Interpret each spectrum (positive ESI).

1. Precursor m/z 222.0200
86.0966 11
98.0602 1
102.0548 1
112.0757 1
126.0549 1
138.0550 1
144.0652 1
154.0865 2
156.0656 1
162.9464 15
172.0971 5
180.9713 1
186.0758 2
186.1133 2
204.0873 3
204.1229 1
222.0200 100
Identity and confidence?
Tentatively choline sulfate, C[N+](C)(C)CCOS(=O)(=O)[O-] (C5H13NO4S, [M+K]+). This ion alone may not settle the call. Elutes at 32 s.
Assigned peaks: 86.0966 = C5H12N+ loss of HKO4S | 162.9464 = C2H4KO4S+ loss of C3H9N | 222.0200 = C5H13KNO4S+ precursor

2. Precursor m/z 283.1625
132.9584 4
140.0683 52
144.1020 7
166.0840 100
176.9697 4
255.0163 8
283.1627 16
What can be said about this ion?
Tentative composition C12H24N2NaO4+. This ion alone may not settle the call. Elutes at 32 s.
Assigned peaks: 140.0683 = C5H11NNaO2+ loss of C7H13NO2 | 144.1020 = C7H14NO2+ loss of C5H10NNaO2 | 166.0840 = C7H13NNaO2+ loss of C5H11NO2 | 283.1627 = C12H24N2NaO4+ precursor

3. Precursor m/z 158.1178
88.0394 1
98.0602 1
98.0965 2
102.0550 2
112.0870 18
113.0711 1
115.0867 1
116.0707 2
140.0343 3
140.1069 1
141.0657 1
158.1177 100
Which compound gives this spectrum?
Tentative composition C8H16NO2+. Elutes at 34 s.

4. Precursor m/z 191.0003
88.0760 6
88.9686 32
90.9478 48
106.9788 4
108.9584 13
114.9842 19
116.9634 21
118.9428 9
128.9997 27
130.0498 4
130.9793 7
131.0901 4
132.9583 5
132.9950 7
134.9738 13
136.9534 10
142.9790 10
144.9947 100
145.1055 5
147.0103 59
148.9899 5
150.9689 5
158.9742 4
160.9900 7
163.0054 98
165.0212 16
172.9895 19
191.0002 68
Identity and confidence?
Reads as iron adduct ion (FeC5H11O4+). Elutes at 36 s.

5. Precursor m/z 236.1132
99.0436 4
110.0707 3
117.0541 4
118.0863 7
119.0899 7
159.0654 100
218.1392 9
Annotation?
Tentatively triacetin, CC(=O)OCC(COC(C)=O)OC(C)=O (C9H14O6, [M+NH4]+). Elutes at 37 s.
Assigned peaks: 99.0436 = C5H7O2+ loss of C4H11NO4 | 159.0654 = C7H11O4+ loss of C2H7NO2
Candidates for C9H14O6 [M+NH4]+, with the chance of each: triacetin, CC(=O)OCC(COC(C)=O)OC(C)=O 0.53 | [2-acetyloxy-2-(2-oxopropoxy)ethyl] acetate, CC(=O)COC(COC(C)=O)OC(C)=O 0.04 | 1,1-diacetyloxypropan-2-yl acetate, CC(=O)OC(C)C(OC(C)=O)OC(C)=O 0.04 | not listed 0.39

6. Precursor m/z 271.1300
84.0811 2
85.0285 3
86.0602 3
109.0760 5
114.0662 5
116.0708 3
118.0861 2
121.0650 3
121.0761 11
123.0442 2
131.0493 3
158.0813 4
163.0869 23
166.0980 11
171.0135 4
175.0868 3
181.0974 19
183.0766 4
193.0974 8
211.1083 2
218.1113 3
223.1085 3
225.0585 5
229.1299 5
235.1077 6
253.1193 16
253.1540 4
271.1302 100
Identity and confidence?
Tentative composition C12H19N2O5+. This ion alone may not settle the call. Elutes at 38 s.
Assigned peaks: 84.0811 = C5H10N+ loss of C7H9NO5 | 85.0285 = C4H5O2+ loss of C8H14N2O3 | 86.0602 = C4H8NO+ loss of C8H11NO4 | 109.0760 = C6H9N2+ loss of C6H10O5 | 116.0708 = C5H10NO2+ loss of C7H9NO3 | 118.0861 = C5H12NO2+ loss of C7H7NO3 | 121.0650 = C8H9O+ loss of C4H10N2O4 | 121.0761 = C7H9N2+ loss of C5H10O5 | 123.0442 = C7H7O2+ loss of C5H12N2O3 | 131.0493 = C9H7O+ loss of C3H12N2O4 | 158.0813 = C7H12NO3+ loss of C5H7NO2 | 163.0869 = C9H11N2O+ loss of C3H8O4 | 175.0868 = C10H11N2O+ loss of C2H8O4 | 181.0974 = C9H13N2O2+ loss of C3H6O3 | 183.0766 = C8H11N2O3+ loss of C4H8O2 | 193.0974 = C10H13N2O2+ loss of C2H6O3 | 211.1083 = C10H15N2O3+ loss of C2H4O2 | 223.1085 = C11H15N2O3+ loss of CH4O2 | 235.1077 = C12H15N2O3+ loss of 2 H2O | 253.1193 = C12H17N2O4+ loss of H2O | 271.1302 = C12H19N2O5+ precursor

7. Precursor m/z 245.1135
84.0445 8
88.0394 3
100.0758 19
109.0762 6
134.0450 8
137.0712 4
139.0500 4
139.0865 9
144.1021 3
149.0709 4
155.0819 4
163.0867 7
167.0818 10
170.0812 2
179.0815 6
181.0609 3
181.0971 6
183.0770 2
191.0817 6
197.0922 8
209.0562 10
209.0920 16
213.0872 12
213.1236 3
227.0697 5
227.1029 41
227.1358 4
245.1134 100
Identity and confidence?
Ion C10H17N2O5+, likely [M+H]+ of C10H16N2O5; structure open. A better scan would help confirm this. Elutes at 38 s.
Assigned peaks: 84.0445 = C4H6NO+ loss of C6H11NO4 | 88.0394 = C3H6NO2+ loss of C7H11NO3 | 100.0758 = C5H10NO+ loss of C5H7NO4 | 109.0762 = C6H9N2+ loss of C4H8O5 | 134.0450 = C4H8NO4+ loss of C6H9NO | 137.0712 = C7H9N2O+ loss of C3H8O4 | 139.0500 = C6H7N2O2+ loss of C4H10O3 | 139.0865 = C7H11N2O+ loss of C3H6O4 | 144.1021 = C7H14NO2+ loss of C3H3NO3 | 149.0709 = C8H9N2O+ loss of C2H8O4 | 155.0819 = C7H11N2O2+ loss of C3H6O3 | 163.0867 = C9H11N2O+ loss of CH6O4 | 167.0818 = C8H11N2O2+ loss of C2H6O3 | 170.0812 = C8H12NO3+ loss of C2H5NO2 | 179.0815 = C9H11N2O2+ loss of CH6O3 | 181.0609 = C8H9N2O3+ loss of C2H8O2 | 181.0971 = C9H13N2O2+ loss of CH2O2 + H2O | 183.0770 = C8H11N2O3+ loss of C2H6O2 | 191.0817 = C10H11N2O2+ loss of 3 H2O | 197.0922 = C9H13N2O3+ loss of CH4O2 | 209.0920 = C10H13N2O3+ loss of 2 H2O | 213.0872 = C9H13N2O4+ loss of CH4O | 227.1029 = C10H15N2O4+ loss of H2O | 245.1134 = C10H17N2O5+ precursor

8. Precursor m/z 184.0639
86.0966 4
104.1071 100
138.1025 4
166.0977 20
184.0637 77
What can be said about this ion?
Likely choline sulfate, C[N+](C)(C)CCOS(=O)(=O)[O-] (C5H13NO4S, [M+H]+). Class: Organic sulfuric acids and derivatives. Elutes at 39 s.
Assigned peaks: 86.0966 = C5H12N+ loss of H2O4S | 104.1071 = C5H14NO+ choline | 184.0637 = C5H14NO4S+ precursor
Candidates for C5H13NO4S [M+H]+, with the chance of each: choline sulfate, C[N+](C)(C)CCOS(=O)(=O)[O-] 0.80 | not listed 0.20

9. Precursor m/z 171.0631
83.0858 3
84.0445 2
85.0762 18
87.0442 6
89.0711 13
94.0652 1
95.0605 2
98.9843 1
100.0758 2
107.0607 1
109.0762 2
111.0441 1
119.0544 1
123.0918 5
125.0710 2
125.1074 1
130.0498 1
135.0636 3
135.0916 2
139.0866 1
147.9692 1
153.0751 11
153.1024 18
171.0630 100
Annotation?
Small ions: 125.0710 C6H9N2O+, 95.0605 C5H7N2+, 94.0652 C6H8N+, 89.0711 C3H9N2O+, 87.0442 C4H7O2+. No formula scored well. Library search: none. Elutes at 40 s.

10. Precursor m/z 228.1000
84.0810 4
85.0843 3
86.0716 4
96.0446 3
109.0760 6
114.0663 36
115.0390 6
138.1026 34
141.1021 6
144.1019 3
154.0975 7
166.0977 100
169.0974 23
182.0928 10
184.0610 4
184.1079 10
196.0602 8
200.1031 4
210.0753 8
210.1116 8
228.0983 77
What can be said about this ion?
Ion C9H14N3O4+, likely [M+H]+ of C9H13N3O4; structure open. Elutes at 41 s.
Assigned peaks: 86.0716 = C3H8N3+ loss of C6H6O4 | 109.0760 = C6H9N2+ loss of C3H5NO4 | 114.0663 = C4H8N3O+ loss of C5H6O3 | 115.0390 = C5H7O3+ loss of C4H7N3O | 138.1026 = C7H12N3+ loss of C2H2O4 | 141.1021 = C7H13N2O+ loss of C2HNO3 | 154.0975 = C7H12N3O+ loss of C2H2O3 | 166.0977 = C8H12N3O+ loss of CH2O3 | 169.0974 = C8H13N2O2+ loss of CHNO2 | 182.0928 = C8H12N3O2+ loss of CH2O2 | 184.1079 = C8H14N3O2+ loss of CO2 | 228.0983 = C9H14N3O4+ precursor

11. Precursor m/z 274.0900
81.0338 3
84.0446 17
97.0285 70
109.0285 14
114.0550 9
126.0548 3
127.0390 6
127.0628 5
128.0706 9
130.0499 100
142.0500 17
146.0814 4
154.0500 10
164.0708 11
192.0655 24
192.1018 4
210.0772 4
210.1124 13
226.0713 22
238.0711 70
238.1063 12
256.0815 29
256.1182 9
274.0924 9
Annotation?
Tentative composition C11H16NO7+. Elutes at 41 s.
Assigned peaks: 84.0446 = C4H6NO+ loss of C7H10O6 | 97.0285 = C5H5O2+ loss of C6H11NO5 | 109.0285 = C6H5O2+ loss of C5H11NO5 | 114.0550 = C5H8NO2+ loss of C6H8O5 | 127.0390 = C6H7O3+ loss of C5H9NO4 | 128.0706 = C6H10NO2+ loss of C5H6O5 | 130.0499 = C5H8NO3+ loss of C6H8O4 | 142.0500 = C6H8NO3+ loss of C5H8O4 | 146.0814 = C6H12NO3+ loss of C5H4O4 | 154.0500 = C7H8NO3+ loss of C4H8O4 | 164.0708 = C9H10NO2+ loss of C2H6O5 | 192.0655 = C10H10NO3+ loss of CH6O4 | 226.0713 = C10H12NO5+ loss of CH4O2 | 238.0711 = C11H12NO5+ loss of 2 H2O | 256.0815 = C11H14NO6+ loss of H2O | 274.0924 = C11H16NO7+ precursor

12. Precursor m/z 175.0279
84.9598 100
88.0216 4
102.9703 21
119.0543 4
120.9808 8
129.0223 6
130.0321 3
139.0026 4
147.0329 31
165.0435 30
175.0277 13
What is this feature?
Reads as calcium adduct ion (CaC5H11O4+). Elutes at 42 s.

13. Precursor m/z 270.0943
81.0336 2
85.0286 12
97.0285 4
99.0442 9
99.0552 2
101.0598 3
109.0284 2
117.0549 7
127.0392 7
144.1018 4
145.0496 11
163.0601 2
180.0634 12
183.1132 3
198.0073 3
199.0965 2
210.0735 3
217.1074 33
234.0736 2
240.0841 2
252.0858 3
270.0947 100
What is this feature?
Tentative composition C10H17NNaO6+. This ion alone may not settle the call. Elutes at 44 s.
Assigned peaks: 81.0336 = C5H5O+ loss of C5H12NNaO5 | 85.0286 = C4H5O2+ loss of C6H12NNaO4 | 97.0285 = C5H5O2+ loss of C5H12NNaO4 | 99.0442 = C5H7O2+ loss of C5H10NNaO4 | 101.0598 = C5H9O2+ loss of C5H8NNaO4 | 109.0284 = C6H5O2+ loss of C4H12NNaO4 | 117.0549 = C5H9O3+ loss of C5H8NNaO3 | 127.0392 = C6H7O3+ loss of C4H10NNaO3 | 144.1018 = C7H14NO2+ loss of C3H3NaO4 | 145.0496 = C6H9O4+ loss of C4H8NNaO2 | 163.0601 = C6H11O5+ loss of C4H6NNaO | 180.0634 = C7H11NNaO3+ loss of C3H6O3 | 199.0965 = C10H15O4+ loss of H2NNaO2 | 210.0735 = C8H13NNaO4+ loss of C2H4O2 | 217.1074 = C10H17O5+ loss of NNaO | 240.0841 = C9H15NNaO5+ loss of CH2O | 270.0947 = C10H17NNaO6+ precursor

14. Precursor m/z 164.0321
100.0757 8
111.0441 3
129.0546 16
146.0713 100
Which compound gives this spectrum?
No formula scored well. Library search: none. Elutes at 49 s.

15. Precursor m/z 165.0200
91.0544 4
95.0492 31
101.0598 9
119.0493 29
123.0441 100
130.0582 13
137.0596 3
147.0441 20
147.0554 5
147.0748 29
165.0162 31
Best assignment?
Small ions: 101.0598 C5H9O2+. No formula scored well. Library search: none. Elutes at 52 s.

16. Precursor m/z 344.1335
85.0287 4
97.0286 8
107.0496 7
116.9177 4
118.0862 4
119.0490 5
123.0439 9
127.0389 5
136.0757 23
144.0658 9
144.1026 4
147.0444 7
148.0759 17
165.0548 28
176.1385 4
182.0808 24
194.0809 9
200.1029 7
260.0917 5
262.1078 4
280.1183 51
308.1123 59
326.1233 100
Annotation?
[M+H]+ of C15H21NO8; probably N-Fructosyl tyrosine, O=C(O)C(Cc1ccc(O)cc1)NCC1(O)OC(CO)C(O)C1O or a near isomer. Elutes at 52 s.
Assigned peaks: 97.0286 = C5H5O2+ | 107.0496 = C7H7O+ | 119.0490 = C8H7O+ | 123.0439 = C7H7O2+ | 127.0389 = C6H7O3+ | 136.0757 = C8H10NO+ | 144.0658 = C6H10NO3+ | 144.1026 = C7H14NO2+ | 147.0444 = C9H7O2+ loss of C6H15NO6 | 148.0759 = C9H10NO+ loss of C6H12O7 | 165.0548 = C9H9O3+ loss of C6H13NO5 | 182.0808 = C9H12NO3+ loss of C6H10O5 | 194.0809 = C10H12NO3+ loss of C5H10O5 | 260.0917 = C14H14NO4+ loss of CH8O4 | 262.1078 = C14H16NO4+ loss of CH6O4 | 280.1183 = C14H18NO5+ loss of CH2O2 + H2O | 308.1123 = C15H18NO6+ loss of 2 H2O | 326.1233 = C15H20NO7+ loss of H2O
Candidates for C15H21NO8 [M+H]+, with the chance of each: N-(1-deoxy-fructopyranos-1-yl)-tyrosine betaine, O=C(O)C(Cc1ccc(O)cc1)NCC1(O)OCC(O)C(O)C1O 0.15 | N-Fructosyl tyrosine, O=C(O)C(Cc1ccc(O)cc1)NCC1(O)OC(CO)C(O)C1O 0.11 | O=C(O)C(Cc1ccc(O)cc1)NCC(=O)C(O)C(O)C(O)CO 0.03 | not listed 0.71

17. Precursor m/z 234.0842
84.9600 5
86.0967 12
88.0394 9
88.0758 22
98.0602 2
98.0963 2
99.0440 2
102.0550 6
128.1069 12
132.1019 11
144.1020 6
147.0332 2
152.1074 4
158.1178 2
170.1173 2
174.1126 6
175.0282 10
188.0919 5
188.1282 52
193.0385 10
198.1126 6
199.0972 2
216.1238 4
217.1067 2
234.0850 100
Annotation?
Tentative composition C9H13N3NaO3+. This ion alone may not settle the call. Elutes at 54 s.

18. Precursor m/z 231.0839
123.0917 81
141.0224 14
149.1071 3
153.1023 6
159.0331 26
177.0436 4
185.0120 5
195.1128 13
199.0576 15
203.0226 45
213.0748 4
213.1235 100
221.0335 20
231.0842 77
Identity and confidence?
The ion is C8H16NaO6+. This ion alone may not settle the call. Much of the strong signal is not assigned to this ion. Elutes at 55 s.

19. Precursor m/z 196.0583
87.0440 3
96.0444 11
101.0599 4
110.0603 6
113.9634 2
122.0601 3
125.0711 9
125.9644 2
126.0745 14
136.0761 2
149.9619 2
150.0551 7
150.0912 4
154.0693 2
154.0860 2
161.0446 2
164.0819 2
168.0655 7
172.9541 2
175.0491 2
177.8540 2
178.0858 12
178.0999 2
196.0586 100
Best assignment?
Small ions: 110.0603 C6H8NO+, 101.0599 C5H9O2+, 96.0444 C5H6NO+, 87.0440 C4H7O2+. No formula scored well. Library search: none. Elutes at 57 s.

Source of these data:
Species: Fusarium culmorum
MS platform: Q-Exactive
Preparation in this study: Extracts from PDA agar plates; untargeted LC-MS/MS on a Q-Exactive.
Treatment: monoculture
Medium: PDA agar
Dataset: Fusarium - Serratia Interaction
